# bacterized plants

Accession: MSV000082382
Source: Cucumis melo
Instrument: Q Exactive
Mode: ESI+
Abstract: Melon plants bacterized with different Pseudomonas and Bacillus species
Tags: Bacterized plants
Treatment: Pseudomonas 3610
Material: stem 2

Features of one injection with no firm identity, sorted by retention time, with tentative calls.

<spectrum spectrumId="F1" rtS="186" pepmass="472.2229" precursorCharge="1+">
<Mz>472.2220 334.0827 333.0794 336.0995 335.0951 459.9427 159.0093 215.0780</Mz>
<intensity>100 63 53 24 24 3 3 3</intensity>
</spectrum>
Ion formula probably C21H36NaO10+. The selected precursor is its M+1 isotope peak.

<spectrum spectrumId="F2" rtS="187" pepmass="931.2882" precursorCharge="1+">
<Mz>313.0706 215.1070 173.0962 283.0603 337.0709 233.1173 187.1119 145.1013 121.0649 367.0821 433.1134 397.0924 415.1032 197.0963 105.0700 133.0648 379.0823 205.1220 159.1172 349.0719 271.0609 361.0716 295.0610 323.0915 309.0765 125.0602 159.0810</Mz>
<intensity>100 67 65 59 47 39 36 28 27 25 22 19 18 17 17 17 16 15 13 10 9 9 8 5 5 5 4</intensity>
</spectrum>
Ion formula probably C42H52NaO22+. This ion alone may not settle the call.
Peak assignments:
  433.1134 C21H21O10+
  415.1032 C21H19O9+
  397.0924 C21H17O8+
  379.0823 C21H15O7+
  367.0821 C20H15O7+
  361.0716 C21H13O6+
  349.0719 C20H13O6+
  337.0709 C19H13O6+
  323.0915 C19H15O5+
  313.0706 C17H13O6+
  309.0765 C18H13O5+
  295.0610 C17H11O5+
  283.0603 C16H11O5+
  271.0609 C15H11O5+
  233.1173 C14H17O3+
  215.1070 C14H15O2+
  205.1220 C13H17O2+
  197.0963 C14H13O+
  187.1119 C13H15O+
  173.0962 C12H13O+
  159.1172 C12H15+
  159.0810 C11H11O+
  145.1013 C11H13+
  133.0648 C9H9O+
  125.0602 C7H9O2+
  121.0649 C8H9O+
  105.0700 C8H9+

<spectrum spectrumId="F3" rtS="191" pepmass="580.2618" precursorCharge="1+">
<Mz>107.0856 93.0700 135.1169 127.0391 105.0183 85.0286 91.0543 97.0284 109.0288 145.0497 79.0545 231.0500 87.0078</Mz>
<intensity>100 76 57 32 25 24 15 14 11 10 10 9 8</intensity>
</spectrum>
Ion C25H42NO14+, likely [M+NH4]+ of C25H38O14; structure open.
Peak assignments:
  231.0500 C9H11O7+
  145.0497 C6H9O4+
  135.1169 C10H15+
  127.0391 C6H7O3+
  109.0288 C6H5O2+
  107.0856 C8H11+
  105.0183 C3H5O4+
  97.0284 C5H5O2+
  93.0700 C7H9+
  91.0543 C7H7+
  87.0078 C3H3O3+
  85.0286 C4H5O2+
  79.0545 C6H7+
